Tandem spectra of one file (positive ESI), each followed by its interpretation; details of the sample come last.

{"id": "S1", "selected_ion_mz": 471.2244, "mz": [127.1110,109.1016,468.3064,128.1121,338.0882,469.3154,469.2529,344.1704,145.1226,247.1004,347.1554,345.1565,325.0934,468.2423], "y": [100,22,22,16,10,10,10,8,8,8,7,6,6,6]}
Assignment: Small ions: 145.1226 C8H17O2+, 109.1016 C8H13+. Observed at 2.8 min.

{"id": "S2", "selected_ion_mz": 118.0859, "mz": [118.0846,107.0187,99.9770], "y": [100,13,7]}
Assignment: Best ion formula, uncertain: C5H12NO2+. Observed at 1.9 min.

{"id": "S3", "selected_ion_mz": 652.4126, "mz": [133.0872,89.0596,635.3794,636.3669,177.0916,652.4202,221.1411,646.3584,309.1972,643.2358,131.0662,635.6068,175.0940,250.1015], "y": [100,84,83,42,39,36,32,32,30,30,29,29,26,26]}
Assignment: Best ion formula, uncertain: C28H62NO15+. Observed at 2.6 min.

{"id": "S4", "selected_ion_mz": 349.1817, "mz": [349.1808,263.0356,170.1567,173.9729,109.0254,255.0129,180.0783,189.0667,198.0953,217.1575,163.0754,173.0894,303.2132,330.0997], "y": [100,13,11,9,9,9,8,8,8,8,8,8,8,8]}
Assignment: Best ion formula, uncertain: C14H30NaO8+. This ion alone may not settle the call. Observed at 2.3 min.

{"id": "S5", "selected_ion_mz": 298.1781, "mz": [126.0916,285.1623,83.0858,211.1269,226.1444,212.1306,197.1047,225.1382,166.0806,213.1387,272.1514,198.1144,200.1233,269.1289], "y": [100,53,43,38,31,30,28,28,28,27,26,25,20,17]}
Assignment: Best ion formula, uncertain: C19H24NO2+. A better scan would help confirm this. Some main peaks are unassigned, so the spectrum may be mixed. Observed at 2.9 min.

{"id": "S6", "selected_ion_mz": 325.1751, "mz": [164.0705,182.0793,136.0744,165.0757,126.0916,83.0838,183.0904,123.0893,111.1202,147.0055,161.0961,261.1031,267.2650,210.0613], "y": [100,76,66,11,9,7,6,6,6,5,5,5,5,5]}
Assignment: Best ion formula, uncertain: C16H25N2O5+. A better scan would help confirm this. Observed at 2.6 min.
Fragment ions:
m/z 126.0916 C7H12NO+
m/z 136.0744 C8H10NO+
m/z 161.0961 C11H13O+
m/z 164.0705 C9H10NO2+

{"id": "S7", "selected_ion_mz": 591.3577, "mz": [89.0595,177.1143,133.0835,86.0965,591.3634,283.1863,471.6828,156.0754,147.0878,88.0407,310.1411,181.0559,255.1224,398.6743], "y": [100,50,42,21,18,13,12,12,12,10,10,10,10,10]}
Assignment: Small ions: 89.0595 C4H9O2+, 86.0965 C5H12N+. Observed at 2.6 min.

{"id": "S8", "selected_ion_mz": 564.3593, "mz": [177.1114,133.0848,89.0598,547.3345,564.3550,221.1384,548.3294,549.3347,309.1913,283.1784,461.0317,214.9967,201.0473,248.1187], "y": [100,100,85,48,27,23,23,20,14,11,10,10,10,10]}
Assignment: [M+NH4]+ of C24H50O13, probably dodecaethylene glycol, OCCOCCOCCOCCOCCOCCOCCOCCOCCOCCOCCOCCO. Observed at 2.6 min.
Fragment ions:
m/z 89.0598 C4H9O2+
m/z 133.0848 C6H13O3+
m/z 177.1114 C8H17O4+
m/z 221.1384 C10H21O5+
m/z 283.1784 C15H25NO4+•
m/z 309.1913 C14H29O7+
m/z 564.3550 precursor
Candidates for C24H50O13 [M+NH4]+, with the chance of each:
dodecaethylene glycol, OCCOCCOCCOCCOCCOCCOCCOCCOCCOCCOCCOCCO, p=0.78
none of these, p=0.22

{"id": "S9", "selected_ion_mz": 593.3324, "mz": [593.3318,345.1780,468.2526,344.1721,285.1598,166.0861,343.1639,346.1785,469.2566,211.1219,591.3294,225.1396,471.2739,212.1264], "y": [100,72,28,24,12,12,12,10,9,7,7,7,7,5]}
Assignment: C33H45N4O6+; most likely C33H44N4O6 as [M+H]+. No structure assigned. Class: Tetrapyrroles and derivatives. A better scan would help confirm this. Observed at 2.8 min.
Fragment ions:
m/z 166.0861 C9H12NO2+
m/z 211.1219 C14H15N2+
m/z 212.1264 C11H18NO3+
m/z 285.1598 C17H21N2O2+
m/z 343.1639 C19H23N2O4+
m/z 344.1721 C19H24N2O4+•
m/z 345.1780 C19H25N2O4+
m/z 468.2526 C31H34NO3+
Candidates, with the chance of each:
Urobilinogen, CCC1=C(C)C(Cc2[nH]c(Cc3[nH]c(CC4NC(=O)C(C)=C4CC)c(C)c3CCC(=O)O)c(CCC(=O)O)c2C)NC1=O as [M+H]+, p=0.37
CCC1=C(C)C(Cc2[nH]c(Cc3[nH]c(CC4NC(=O)C(CC)=C4C)c(C)c3CCC(=O)O)c(CCC(=O)O)c2C)NC1=O as [M+H]+, p=0.05
CC(C)CC(NC(=O)OCc1ccccc1)C(=O)NC(Cc1ccccc1)C(=O)NC(CC(C)C)C(=O)c1ccco1 as [M+NH4]+, p=0.04
C=CC1=C(C)C(Cc2[nH]c(Cc3[nH]c(CC4NC(=O)C(C)C4CC)c(C)c3CCC(=O)O)c(CCC(=O)O)c2C)NC1=O as [M+H]+, p=0.03
none of these, p=0.51

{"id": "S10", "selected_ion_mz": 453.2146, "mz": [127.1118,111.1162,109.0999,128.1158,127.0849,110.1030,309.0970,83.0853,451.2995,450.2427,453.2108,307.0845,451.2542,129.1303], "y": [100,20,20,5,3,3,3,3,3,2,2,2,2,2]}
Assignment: Small ions: 127.1118 C8H15O+, 111.1162 C8H15+. Observed at 3.0 min.

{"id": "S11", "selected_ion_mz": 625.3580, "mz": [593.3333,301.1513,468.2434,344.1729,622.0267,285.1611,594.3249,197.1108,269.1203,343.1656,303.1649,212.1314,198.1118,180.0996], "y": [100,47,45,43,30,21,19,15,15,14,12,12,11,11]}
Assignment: C34H49N4O7+; most likely C34H48N4O7 as [M+H]+. No structure assigned. Class: Tetrapyrroles and derivatives. A better scan would help confirm this. Observed at 2.9 min.
Fragment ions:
m/z 198.1118 C10H16NO3+
m/z 212.1314 C14H16N2+•
m/z 285.1611 C22H21+
m/z 303.1649 C12H23N4O5+
m/z 343.1656 C19H23N2O4+
m/z 344.1729 C22H22N3O+
m/z 593.3333 C33H45N4O6+ (loss of CH4O)

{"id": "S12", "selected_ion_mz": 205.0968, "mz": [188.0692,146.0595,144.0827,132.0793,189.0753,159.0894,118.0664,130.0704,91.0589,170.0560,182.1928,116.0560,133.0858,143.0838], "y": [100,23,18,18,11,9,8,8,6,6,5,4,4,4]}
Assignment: [M+H]+ of C11H12N2O2, probably Tryptophan, NC(Cc1c[nH]c2ccccc12)C(=O)O. Class: Indoles and derivatives. A better scan would help confirm this. Observed at 0.9 min.
Fragment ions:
m/z 132.0793 C9H10N+ (loss of C2H3NO2)
m/z 146.0595 C9H8NO+ (loss of C2H5NO)
m/z 188.0692 C11H10NO2+ (loss of NH3)
Candidates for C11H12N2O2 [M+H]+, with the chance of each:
Tryptophan, NC(Cc1c[nH]c2ccccc12)C(=O)O, p=0.87
none of these, p=0.13

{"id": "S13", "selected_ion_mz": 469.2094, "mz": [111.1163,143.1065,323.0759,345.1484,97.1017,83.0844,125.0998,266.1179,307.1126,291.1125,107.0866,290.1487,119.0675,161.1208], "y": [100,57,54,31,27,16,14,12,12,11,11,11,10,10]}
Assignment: Small ions: 143.1065 C8H15O2+, 111.1163 C8H15+, 97.1017 C7H13+, 83.0844 C6H11+. Observed at 2.9 min.

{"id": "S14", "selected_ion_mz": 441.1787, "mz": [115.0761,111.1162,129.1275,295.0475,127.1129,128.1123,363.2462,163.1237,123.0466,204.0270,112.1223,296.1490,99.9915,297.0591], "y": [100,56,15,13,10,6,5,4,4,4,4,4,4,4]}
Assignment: Small ions: 129.1275 C8H17O+, 111.1162 C8H15+. Observed at 2.8 min.

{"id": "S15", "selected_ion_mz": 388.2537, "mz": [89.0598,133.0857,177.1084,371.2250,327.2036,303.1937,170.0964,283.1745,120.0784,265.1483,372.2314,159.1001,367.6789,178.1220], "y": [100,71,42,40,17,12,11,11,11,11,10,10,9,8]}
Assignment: [M+NH4]+ of C16H34O9, probably Octaethylene glycol, OCCOCCOCCOCCOCCOCCOCCOCCO. Class: Organooxygen compounds. Observed at 2.4 min.
Fragment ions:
m/z 89.0598 C4H9O2+
m/z 133.0857 C6H13O3+
m/z 159.1001 C8H15O3+
m/z 170.0964 C12H12N+
m/z 178.1220 C11H16NO+
m/z 283.1745 C12H27O7+
m/z 371.2250 C16H35O9+ (loss of NH3)
Candidates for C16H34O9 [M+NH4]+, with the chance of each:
Octaethylene glycol, OCCOCCOCCOCCOCCOCCOCCOCCO, p=0.81
none of these, p=0.19

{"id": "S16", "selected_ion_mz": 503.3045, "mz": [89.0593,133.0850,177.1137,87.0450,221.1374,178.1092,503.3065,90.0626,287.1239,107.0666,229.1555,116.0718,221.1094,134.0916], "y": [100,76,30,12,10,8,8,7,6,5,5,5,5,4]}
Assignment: [M+H]+ of C22H46O12, probably undecaethylene glycol, OCCOCCOCCOCCOCCOCCOCCOCCOCCOCCOCCO. Class: Organooxygen compounds. A better scan would help confirm this. Observed at 2.5 min.
Fragment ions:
m/z 89.0593 C4H9O2+
m/z 133.0850 C6H13O3+
m/z 221.1374 C10H21O5+
m/z 503.3065 precursor
Candidates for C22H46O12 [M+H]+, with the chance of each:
undecaethylene glycol, OCCOCCOCCOCCOCCOCCOCCOCCOCCOCCOCCO, p=0.77
none of these, p=0.23

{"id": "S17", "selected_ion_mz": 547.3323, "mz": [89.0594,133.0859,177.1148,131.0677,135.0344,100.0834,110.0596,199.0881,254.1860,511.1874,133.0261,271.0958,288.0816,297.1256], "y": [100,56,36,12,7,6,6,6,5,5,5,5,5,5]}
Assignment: [M+H]+ of C24H50O13, probably dodecaethylene glycol, OCCOCCOCCOCCOCCOCCOCCOCCOCCOCCOCCOCCO. Class: Organooxygen compounds. Observed at 2.6 min.
Fragment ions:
m/z 89.0594 C4H9O2+
m/z 133.0859 C6H13O3+
m/z 271.0958 C16H15O4+
Candidates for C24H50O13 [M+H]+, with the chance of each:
dodecaethylene glycol, OCCOCCOCCOCCOCCOCCOCCOCCOCCOCCOCCOCCO, p=0.81
OCCOCCOCCOCCOCCOCCCCOCCOCCOCCOCCOCCOO, p=0.06
none of these, p=0.13

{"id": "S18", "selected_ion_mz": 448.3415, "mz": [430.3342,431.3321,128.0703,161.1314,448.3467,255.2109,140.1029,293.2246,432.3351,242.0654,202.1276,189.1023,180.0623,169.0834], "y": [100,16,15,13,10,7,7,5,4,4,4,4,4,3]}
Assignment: Ion formula C27H46NO4+; adduct and structure open. A better scan would help confirm this. Observed at 2.9 min.

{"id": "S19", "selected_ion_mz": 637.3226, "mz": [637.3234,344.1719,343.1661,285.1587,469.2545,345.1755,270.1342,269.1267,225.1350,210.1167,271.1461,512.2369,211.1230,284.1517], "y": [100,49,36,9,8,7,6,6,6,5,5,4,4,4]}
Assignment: Best ion formula, uncertain: C34H45N4O8+. This ion alone may not settle the call. Observed at 2.7 min.
Fragment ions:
m/z 211.1230 C14H15N2+
m/z 269.1267 C16H17N2O2+
m/z 270.1342 C13H20NO5+
m/z 271.1461 C21H19+
m/z 285.1587 C17H21N2O2+
m/z 344.1719 C19H24N2O4+•
m/z 512.2369 C27H34N3O7+

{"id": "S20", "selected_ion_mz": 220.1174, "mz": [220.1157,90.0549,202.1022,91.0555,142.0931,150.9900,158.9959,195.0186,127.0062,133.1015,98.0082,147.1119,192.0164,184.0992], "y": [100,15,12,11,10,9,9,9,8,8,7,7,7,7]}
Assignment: C9H18NO5+; most likely C9H17NO5 as [M+H]+. No structure assigned. Observed at 0.6 min.

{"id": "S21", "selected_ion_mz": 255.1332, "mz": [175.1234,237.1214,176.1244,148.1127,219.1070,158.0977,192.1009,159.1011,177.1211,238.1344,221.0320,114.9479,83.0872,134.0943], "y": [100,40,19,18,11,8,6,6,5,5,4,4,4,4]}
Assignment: [M+H]+ of C12H18N2O4, probably pyrraline, NC(CCCCn1c(C=O)ccc1CO)C(=O)O. A better scan would help confirm this. Observed at 0.8 min.
Fragment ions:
m/z 159.1011 C8H15O3+ (loss of C4H4N2O)
m/z 175.1234 C11H15N2+ (loss of CH4O4)
m/z 192.1009 C11H14NO2+ (loss of CH5NO2)
m/z 237.1214 C12H17N2O3+ (loss of H2O)
Candidates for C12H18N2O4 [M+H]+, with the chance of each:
pyrraline, NC(CCCCn1c(C=O)ccc1CO)C(=O)O, p=0.73
none of these, p=0.27

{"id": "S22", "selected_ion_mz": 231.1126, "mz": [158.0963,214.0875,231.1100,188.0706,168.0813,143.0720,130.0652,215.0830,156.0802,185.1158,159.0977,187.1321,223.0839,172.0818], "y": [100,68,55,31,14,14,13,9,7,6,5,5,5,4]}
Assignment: Small ions: 158.0963 C11H12N+, 156.0802 C11H10N+, 130.0652 C9H8N+. Observed at 1.8 min.

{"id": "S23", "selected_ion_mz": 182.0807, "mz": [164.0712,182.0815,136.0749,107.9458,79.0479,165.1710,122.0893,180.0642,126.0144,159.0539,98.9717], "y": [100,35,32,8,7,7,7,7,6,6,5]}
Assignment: Ion formula C9H12NO3+; adduct and structure open. A better scan would help confirm this. Observed at 2.6 min.

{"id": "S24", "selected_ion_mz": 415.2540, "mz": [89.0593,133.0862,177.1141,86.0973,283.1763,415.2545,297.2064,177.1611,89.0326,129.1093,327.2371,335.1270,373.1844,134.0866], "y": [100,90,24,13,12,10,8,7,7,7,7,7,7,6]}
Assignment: Small ions: 133.0862 C6H13O3+, 89.0593 C4H9O2+. Observed at 2.4 min.

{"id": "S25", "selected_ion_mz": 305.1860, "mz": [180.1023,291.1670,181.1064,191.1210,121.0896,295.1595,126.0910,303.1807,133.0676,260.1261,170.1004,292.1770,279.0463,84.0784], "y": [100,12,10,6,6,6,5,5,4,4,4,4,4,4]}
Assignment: C17H25N2O3+; most likely C17H24N2O3 as [M+H]+. No structure assigned. Observed at 2.7 min.
Fragment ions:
m/z 126.0910 C7H12NO+
m/z 180.1023 C10H14NO2+
m/z 260.1261 C15H18NO3+ (loss of C2H7N)

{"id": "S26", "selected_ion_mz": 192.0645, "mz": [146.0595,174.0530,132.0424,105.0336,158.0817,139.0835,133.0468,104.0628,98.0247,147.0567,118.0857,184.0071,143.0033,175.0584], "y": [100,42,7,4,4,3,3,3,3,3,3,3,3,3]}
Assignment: [M+H]+ of C10H9NO3; best candidate, uncertain: (2-oxo-2,3-dihydro-1H-indol-3-yl)acetic acid, O=C(O)CC1C(O)=Nc2ccccc21. A better scan would help confirm this. Observed at 2.3 min.
Fragment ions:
m/z 146.0595 C9H8NO+ (loss of CH2O2)
Candidates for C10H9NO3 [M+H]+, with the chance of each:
(2-oxo-2,3-dihydro-1H-indol-3-yl)acetic acid, O=C(O)CC1C(O)=Nc2ccccc21, p=0.57
5-hydroxyindole-3-acetic acid, O=C(O)Cc1c[nH]c2ccc(O)cc12, p=0.04
none of these, p=0.39

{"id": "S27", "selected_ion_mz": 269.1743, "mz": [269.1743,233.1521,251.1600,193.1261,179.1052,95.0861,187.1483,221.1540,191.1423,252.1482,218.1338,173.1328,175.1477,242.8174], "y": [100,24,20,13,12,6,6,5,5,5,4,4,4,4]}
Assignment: C15H25O4+; most likely C15H24O4 as [M+H]+. No structure assigned. Observed at 2.3 min.

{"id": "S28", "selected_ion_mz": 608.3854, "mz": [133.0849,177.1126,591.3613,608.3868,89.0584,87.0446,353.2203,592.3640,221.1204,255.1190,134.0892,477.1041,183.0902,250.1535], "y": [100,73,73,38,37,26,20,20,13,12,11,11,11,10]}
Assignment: [M+NH4]+ of C26H54O14, probably HO-PEG13-OH, OCCOCCOCCOCCOCCOCCOCCOCCOCCOCCOCCOCCOCCO. Class: Organooxygen compounds. Observed at 2.6 min.
Fragment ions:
m/z 87.0446 C4H7O2+
m/z 89.0584 C4H9O2+
m/z 133.0849 C6H13O3+
m/z 177.1126 C8H17O4+
m/z 221.1204 C16H15N+•
m/z 608.3868 precursor
Candidates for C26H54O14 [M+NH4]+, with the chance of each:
HO-PEG13-OH, OCCOCCOCCOCCOCCOCCOCCOCCOCCOCCOCCOCCOCCO, p=0.85
none of these, p=0.15

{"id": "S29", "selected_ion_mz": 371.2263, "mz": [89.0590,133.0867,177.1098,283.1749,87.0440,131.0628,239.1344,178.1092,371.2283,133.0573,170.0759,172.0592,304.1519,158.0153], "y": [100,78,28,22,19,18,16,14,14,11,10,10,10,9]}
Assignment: Best ion formula, uncertain: C16H35O9+. Observed at 2.4 min.

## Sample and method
Source: Homo sapiens
Acquired on: maXis
Study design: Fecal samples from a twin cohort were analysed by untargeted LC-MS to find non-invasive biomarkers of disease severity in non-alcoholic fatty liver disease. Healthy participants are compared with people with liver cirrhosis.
Clinical group: healthy
Material: feces
Method: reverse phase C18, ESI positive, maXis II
Extract: methanol-water (1:1)
Data set: twin study
